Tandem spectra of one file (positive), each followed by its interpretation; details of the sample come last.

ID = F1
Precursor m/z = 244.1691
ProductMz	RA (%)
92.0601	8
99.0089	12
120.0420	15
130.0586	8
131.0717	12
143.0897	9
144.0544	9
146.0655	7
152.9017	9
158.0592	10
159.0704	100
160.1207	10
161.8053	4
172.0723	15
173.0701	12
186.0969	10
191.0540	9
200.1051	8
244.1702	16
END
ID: C16H22NO+; most likely C16H21NO as [M+H]+. No structure assigned. Much of the strong signal is not assigned to this ion. tR 362 s.

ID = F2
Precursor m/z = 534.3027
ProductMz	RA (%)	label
53.9120	9
121.0679	10
141.0712	8	C11H9+
148.1246	9
150.1248	8	C8H17NNa+
174.9425	8
176.1066	8	C11H14NO+
234.9575	9
242.2851	100	C16H36N+
243.2842	9
244.7501	9
245.0892	9
262.1468	9
263.1487	10	C12H23O6+
271.1443	10
319.1868	8	C17H28NaO4+
362.1605	13	C17H25NNaO6+
365.1347	8
367.3373	8
371.9848	10
398.3059	9
414.2642	19
420.1638	12	C19H27NNaO8+
474.2809	23	C25H41NNaO6+ loss of C2H4O2
475.2791	10
489.1746	10
516.3341	10
534.3037	22	precursor
END
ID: Ion formula probably C27H45NNaO8+. This spectrum alone may not be enough to confirm it. Confidence 0.63. tR 431 s.

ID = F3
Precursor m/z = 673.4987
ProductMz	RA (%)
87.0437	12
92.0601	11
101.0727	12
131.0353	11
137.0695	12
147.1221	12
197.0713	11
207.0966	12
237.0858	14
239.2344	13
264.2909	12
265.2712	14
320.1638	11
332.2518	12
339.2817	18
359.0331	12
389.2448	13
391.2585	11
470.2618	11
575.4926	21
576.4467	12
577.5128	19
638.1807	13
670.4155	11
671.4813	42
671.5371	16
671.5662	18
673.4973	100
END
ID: Fragments with one fitting formula: 87.0437 C4H7O2+. No confident formula. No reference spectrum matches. tR 637 s.

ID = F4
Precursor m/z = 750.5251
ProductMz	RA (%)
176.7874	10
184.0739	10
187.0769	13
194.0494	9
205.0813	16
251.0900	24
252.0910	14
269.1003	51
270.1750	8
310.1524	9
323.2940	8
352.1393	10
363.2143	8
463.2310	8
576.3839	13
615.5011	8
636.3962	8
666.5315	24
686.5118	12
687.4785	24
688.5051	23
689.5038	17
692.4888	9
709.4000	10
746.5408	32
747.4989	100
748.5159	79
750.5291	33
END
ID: Mass differences fit CH2O2 + H2O to 686.5118. Tentative formulas, best first: C39H77NO10P+ (score 0.17, explains 83%). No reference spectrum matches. tR 673 s.

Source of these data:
Organism listed for the study: Homo sapiens
Instrument: maXis
Preparation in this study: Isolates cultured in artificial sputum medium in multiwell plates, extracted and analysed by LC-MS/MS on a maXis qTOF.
Material: culture
Medium: artificial sputum medium
Project: CF Strains ASM Media
Keywords: Cystic Fibrosis, isolates, pathogen
